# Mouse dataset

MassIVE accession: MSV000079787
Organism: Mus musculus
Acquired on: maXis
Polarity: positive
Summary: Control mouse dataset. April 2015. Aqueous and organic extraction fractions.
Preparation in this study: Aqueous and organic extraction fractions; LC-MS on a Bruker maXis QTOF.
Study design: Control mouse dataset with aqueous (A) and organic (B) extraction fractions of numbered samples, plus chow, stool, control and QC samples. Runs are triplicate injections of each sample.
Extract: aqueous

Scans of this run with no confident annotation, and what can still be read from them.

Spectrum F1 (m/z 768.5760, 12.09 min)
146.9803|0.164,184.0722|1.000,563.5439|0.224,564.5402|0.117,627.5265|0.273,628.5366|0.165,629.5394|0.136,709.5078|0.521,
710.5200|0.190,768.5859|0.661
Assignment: Not annotated.

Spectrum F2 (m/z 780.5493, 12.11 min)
146.9816|1.000 <C2H5NaO4P+>,184.0725|0.964,575.5007|0.209,597.4828|0.498,598.4846|0.196,599.4965|0.298,641.5848|0.246,721.4767|0.412 <C39H71NaO8P+ loss of C3H9N>,
723.4891|0.326 <C39H73NaO8P+ loss of C3H7N>,780.5491|0.640 <precursor>
Assignment: Ion formula probably C42H80NNaO8P+. Likely class: Glycerophospholipids.

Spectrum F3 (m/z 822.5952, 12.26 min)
146.9819|0.170,184.0723|1.000 <C5H15NO4P+>,637.4736|0.107 <C34H70O8P+>,639.5159|0.070,640.5217|0.083,761.5366|0.075,763.5137|0.095,820.5541|0.114,
820.6224|0.078,822.5886|0.223 <precursor>
Assignment: Likely formula C47H84NO8P ([M+H]+, ion C47H85NO8P+). Likely class: Glycerophospholipids.

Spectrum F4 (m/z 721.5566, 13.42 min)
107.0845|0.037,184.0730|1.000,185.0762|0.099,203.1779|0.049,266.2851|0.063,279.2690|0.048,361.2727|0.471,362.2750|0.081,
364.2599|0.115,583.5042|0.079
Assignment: Ion formula probably C39H79NO8P+. What was isolated is the M+1 isotope of that ion.

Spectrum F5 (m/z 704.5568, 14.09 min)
111.1178|0.120,184.0715|1.000 <C5H15NO4P+>,185.0840|0.072,266.2804|0.137,313.2712|0.133 <C19H37O3+>,339.2878|0.240 <C21H39O3+>,364.2615|0.080,563.5404|0.248 <C37H71O3+>,
564.5474|0.176,565.6431|0.067
Assignment: Ion formula probably C39H79NO7P+. Likely class: Glycerophospholipids.

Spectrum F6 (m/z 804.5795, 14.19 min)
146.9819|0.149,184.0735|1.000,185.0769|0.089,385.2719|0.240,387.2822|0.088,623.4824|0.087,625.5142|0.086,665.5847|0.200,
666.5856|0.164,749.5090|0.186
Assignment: No annotation.

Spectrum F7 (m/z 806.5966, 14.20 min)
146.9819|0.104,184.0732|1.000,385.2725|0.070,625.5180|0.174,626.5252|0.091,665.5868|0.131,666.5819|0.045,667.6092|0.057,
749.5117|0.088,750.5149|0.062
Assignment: Ion formula probably C47H83NO7P+. What was isolated is the M+2 isotope of that ion.

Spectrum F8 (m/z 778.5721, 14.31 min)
146.9804|0.260,184.0719|1.000 <C5H15NO4P+>,385.2692|0.122,389.3025|0.346 <C25H41O3+>,392.2928|0.123,575.5021|0.121 <C37H67O4+>,637.5541|0.243 <C43H73O3+>,638.5554|0.157,
639.5685|0.243 <C43H75O3+>,640.5770|0.145
Assignment: Ion formula probably C45H81NO7P+. Likely class: Glycerophospholipids.

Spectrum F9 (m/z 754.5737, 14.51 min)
171.1093|0.132,184.0728|1.000 <C5H15NO4P+>,203.1773|0.160 <C15H23+>,361.2754|0.200 <C26H35N+•>,362.2742|0.138,389.3096|0.141,611.5436|0.157,613.5536|0.367 <C41H73O3+>,
615.5714|0.215 <C41H75O3+>,752.5570|0.146
Assignment: Ion formula probably C43H81NO7P+. Likely class: Glycerophospholipids.

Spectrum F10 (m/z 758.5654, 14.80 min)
151.0682|0.077,184.0718|1.000 <C5H15NO4P+>,185.0743|0.121,186.0824|0.081,330.2854|0.080,458.3087|0.087,615.5771|0.135,617.5850|0.095 <C41H77O3+>,
691.0082|0.100,758.5560|0.182
Assignment: Likely formula C42H80NO8P ([M+H]+, ion C42H81NO8P+). Likely class: Glycerophospholipids.

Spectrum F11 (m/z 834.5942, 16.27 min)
146.9814|0.885,184.0732|1.000 <C5H15NO4P+>,207.9960|0.448,649.5172|0.345,651.5300|0.766,652.5326|0.321,775.5203|0.577 <C45H76O8P+ loss of C3H9N>,776.5166|0.377 <C44H75NO8P+ loss of C4H10>,
832.5853|0.410,834.5925|0.973 <precursor>
Assignment: Probably PC 40:6, C48H84NO8P, as [M+H]+. This scan alone may not settle the call.

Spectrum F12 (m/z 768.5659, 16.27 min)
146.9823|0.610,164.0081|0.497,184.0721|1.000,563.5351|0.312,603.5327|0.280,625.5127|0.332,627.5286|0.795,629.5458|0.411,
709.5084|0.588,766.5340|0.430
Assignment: No confident match or formula.
